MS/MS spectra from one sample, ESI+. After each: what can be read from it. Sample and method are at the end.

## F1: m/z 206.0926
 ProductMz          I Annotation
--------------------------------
    55.055         45    C4H7+
    76.076         75
    81.070        157    C6H9+
    83.049        168   C5H7O+
    93.070         58    C7H9+
    95.049        192   C6H7O+
    97.065         50   C6H9O+
   111.081        360  C7H11O+
   113.060        511  C6H9O2+
   125.060        339  C7H9O2+
   129.055         83
   146.071       1000  C8H8N3+
   153.055         95
   153.091        457
   171.066        454
   171.102        183
   188.082        444 C10H10N3O+
   188.128         47
   206.093        629 precursor
Which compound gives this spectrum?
C10H12N3O2+; most likely C10H11N3O2 as [M+H]+. No structure assigned. Elutes at 31 s.

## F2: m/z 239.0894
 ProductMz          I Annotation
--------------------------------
    78.017         63
    89.060         59  C4H9O2+
   123.080         60  C8H11O+
   123.117        152
   166.086         56
   179.068        305 C8H12NaO3+
   181.047         50 C7H10NaO4+
   203.107         43
   221.078         61
   239.088       1000 precursor
Which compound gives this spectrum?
C10H16NaO5+; most likely C10H16O5 as [M+Na]+. No structure assigned. Elutes at 32 s.

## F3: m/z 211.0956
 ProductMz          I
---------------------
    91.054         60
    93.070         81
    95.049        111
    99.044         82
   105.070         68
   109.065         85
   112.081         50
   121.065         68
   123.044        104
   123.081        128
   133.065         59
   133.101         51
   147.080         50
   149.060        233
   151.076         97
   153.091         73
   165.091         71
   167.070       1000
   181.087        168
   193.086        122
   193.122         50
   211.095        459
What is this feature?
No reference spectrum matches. No formula scored well. Precursor loses H2O to 193.086. Small ions: 167.070 C9H11O3+, 151.076 C9H11O2+, 133.101 C10H13+, 123.081 C8H11O+, 123.044 C7H7O2+, 121.065 C8H9O+, 109.065 C7H9O+, 105.070 C8H9+, 99.044 C5H7O2+, 95.049 C6H7O+, 93.070 C7H9+, 91.054 C7H7+. Elutes at 38 s.

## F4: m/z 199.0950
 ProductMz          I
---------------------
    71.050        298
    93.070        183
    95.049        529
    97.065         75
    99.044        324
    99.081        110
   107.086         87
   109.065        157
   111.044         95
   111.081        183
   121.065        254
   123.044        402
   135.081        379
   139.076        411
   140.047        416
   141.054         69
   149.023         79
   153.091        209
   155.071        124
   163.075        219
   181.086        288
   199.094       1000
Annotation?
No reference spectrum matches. No formula scored well. Small ions: 155.071 C8H11O3+, 153.091 C9H13O2+, 141.054 C7H9O3+, 139.076 C8H11O2+, 135.081 C9H11O+, 123.044 C7H7O2+, 121.065 C8H9O+, 111.081 C7H11O+, 111.044 C6H7O2+, 109.065 C7H9O+, 107.086 C8H11+, 99.081 C6H11O+, 99.044 C5H7O2+, 97.065 C6H9O+, 95.049 C6H7O+, 93.070 C7H9+, 71.050 C4H7O+. Elutes at 38 s.

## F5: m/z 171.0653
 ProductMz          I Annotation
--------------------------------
    55.055        280    C4H7+
    71.050        425   C4H7O+
    79.054        425    C6H7+
    81.070        242    C6H9+
    83.086        221   C6H11+
    93.070        232    C7H9+
    95.049        192   C6H7O+
    97.065        854   C6H9O+
    97.101        192
   100.112        350
   107.049        392   C7H7O+
   107.085        363
   109.065        562   C7H9O+
   111.044        644  C6H7O2+
   111.080        398
   125.060       1000  C7H9O2+
   125.096        264
   135.044        259  C8H7O2+
   139.039        249  C7H7O3+
   153.055        484  C8H9O3+
   153.091        315
   171.065        370 precursor
Annotation?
C8H11O4+; most likely C8H10O4 as [M+H]+. No structure assigned. Elutes at 50 s.
Ranked candidates for C8H10O4 [M+H]+: 3,4-dihydroxyphenylglycol, OCC(O)c1ccc(O)c(O)c1 (0.07) | 1,6-dihydroxy-2-methylcyclohexa-2,4-dienecarboxylic acid, CC1=CC=CC(O)C1(O)C(=O)O (0.03) | other (0.90)

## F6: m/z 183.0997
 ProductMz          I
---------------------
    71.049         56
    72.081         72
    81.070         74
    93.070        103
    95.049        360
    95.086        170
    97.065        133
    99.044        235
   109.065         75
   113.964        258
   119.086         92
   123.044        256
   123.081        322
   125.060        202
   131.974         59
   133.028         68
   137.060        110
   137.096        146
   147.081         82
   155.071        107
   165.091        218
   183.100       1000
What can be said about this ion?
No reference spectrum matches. No formula scored well. Small ions: 137.096 C9H13O+, 125.060 C7H9O2+, 123.081 C8H11O+, 123.044 C7H7O2+, 109.065 C7H9O+, 99.044 C5H7O2+, 95.086 C7H11+, 95.049 C6H7O+, 72.081 C4H10N+, 71.049 C4H7O+. Elutes at 54 s.

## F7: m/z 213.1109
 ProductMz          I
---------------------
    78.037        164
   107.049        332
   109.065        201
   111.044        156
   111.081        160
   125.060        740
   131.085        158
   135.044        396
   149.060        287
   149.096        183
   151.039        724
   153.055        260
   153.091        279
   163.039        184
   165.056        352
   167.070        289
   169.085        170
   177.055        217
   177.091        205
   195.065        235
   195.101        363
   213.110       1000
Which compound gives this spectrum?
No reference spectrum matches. No formula scored well. Precursor loses H2O to 195.101, CH2O2 + H2O to 149.096. Small ions: 167.070 C9H11O3+, 153.055 C8H9O3+, 149.096 C10H13O+, 125.060 C7H9O2+, 111.081 C7H11O+, 111.044 C6H7O2+, 109.065 C7H9O+, 107.049 C7H7O+. Elutes at 58 s.

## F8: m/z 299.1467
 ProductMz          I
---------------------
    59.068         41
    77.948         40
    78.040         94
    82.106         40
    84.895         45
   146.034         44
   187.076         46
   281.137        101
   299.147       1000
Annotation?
Tentative composition C13H24NaO6+. This scan alone may not settle the call. Elutes at 61 s.

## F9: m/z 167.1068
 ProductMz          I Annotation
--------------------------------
    79.055        179    C6H7+
    81.070        247    C6H9+
    84.960        323
    85.065        449   C5H9O+
    91.054        243    C7H7+
    93.070        302    C7H9+
    95.049        151   C6H7O+
    95.086        213   C7H11+
    97.065        225   C6H9O+
   107.086        626   C8H11+
   109.065        740   C7H9O+
   111.044        496  C6H7O2+
   121.065        329   C8H9O+
   121.101        324   C9H13+
   123.080        230  C8H11O+
   125.060        489  C7H9O2+
   125.096        274  C8H13O+
   131.086        182  C10H11+
   139.039        134
   149.060       1000
   149.096        248 C10H13O+
   167.107        335 precursor
Best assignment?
C10H15O2+; most likely C10H14O2 as [M+H]+. No structure assigned. Elutes at 61 s.

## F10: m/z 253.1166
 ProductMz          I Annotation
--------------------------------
    83.091         40
   115.861         59
   121.040         55 C6H5N2O+
   123.117         59   C9H15+
   161.060         66 C10H9O2+
   175.135         45
   184.782         51
   189.129         53
   193.084       1000 C9H14NaO3+
   208.239         49
   217.122         69
   235.108        124
Best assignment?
Tentative composition C10H18N2NaO4+. This scan alone may not settle the call. Elutes at 70 s.

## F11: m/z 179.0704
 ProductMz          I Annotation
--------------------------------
    91.054         86    C7H7+
    97.029         43  C5H5O2+
   105.070         97    C8H9+
   107.049         63   C7H7O+
   119.049        327   C8H7O+
   119.086         75
   133.101        127
   137.060         62  C8H9O2+
   137.096         73
   147.044       1000  C9H7O2+
   151.076         63 C9H11O2+
   151.112         59
   161.060         78 C10H9O2+
   161.096         87
   179.071        131 precursor
Which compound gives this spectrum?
[M+H]+ of C10H10O3; a weak lead is Methyl 4-hydroxycinnamate, COC(=O)C=Cc1ccc(O)cc1 or something close to it. Elutes at 95 s.
Ranked candidates for C10H10O3 [M+H]+: Methyl 4-hydroxycinnamate, COC(=O)C=Cc1ccc(O)cc1 (0.39) | Coniferyl aldehyde, COc1cc(C=CC=O)ccc1O (0.07) | other (0.54)

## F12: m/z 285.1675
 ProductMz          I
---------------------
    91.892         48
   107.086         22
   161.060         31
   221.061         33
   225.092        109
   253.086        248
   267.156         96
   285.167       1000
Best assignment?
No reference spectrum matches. No formula scored well. Precursor loses H2O to 267.156. Small ions: 107.086 C8H11+. Elutes at 96 s.

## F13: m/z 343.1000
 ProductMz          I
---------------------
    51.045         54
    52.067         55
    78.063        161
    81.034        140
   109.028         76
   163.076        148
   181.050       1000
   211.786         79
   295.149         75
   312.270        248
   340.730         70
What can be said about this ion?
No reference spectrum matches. Formula candidates: C19H19O4S+ (39% of fragment height); C13H20NaO9+ (39% of fragment height). Assuming C19H19O4S+: fragment formulas: 181.050 C9H9O4+, 163.076 C10H11O2+, 109.028 C6H5O2+, 81.034 C5H5O+. Elutes at 97 s.

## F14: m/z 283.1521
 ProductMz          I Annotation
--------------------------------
    78.061         85
    89.060        253  C4H9O2+
    93.923         33
    95.059         39
    97.064         35   C6H9O+
   133.086        107 C6H13O3+
   148.088         46 C10H12O+•
   207.006         38
   225.110         49 C10H18NaO4+
   234.950         38
   247.133         43
   265.142         59 C13H22NaO4+
   283.152       1000 precursor
Best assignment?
Tentative composition C13H24NaO5+. The call may need more than this one scan. Elutes at 99 s.

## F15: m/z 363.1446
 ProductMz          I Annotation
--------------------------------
    78.063        112
   123.044         66  C7H7O2+
   167.071       1000 C9H11O3+
   191.071         59 C11H11O3+
   312.248        193
   335.916         46
What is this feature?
Tentative composition C19H23O7+. This scan alone may not settle the call. Elutes at 102 s.

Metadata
Species: Homo sapiens
Instrument: Q Exactive
Material: skin swab
Dataset: Pharm vs Control Skin study
Keywords: Skin, Metabolomics, Drugs
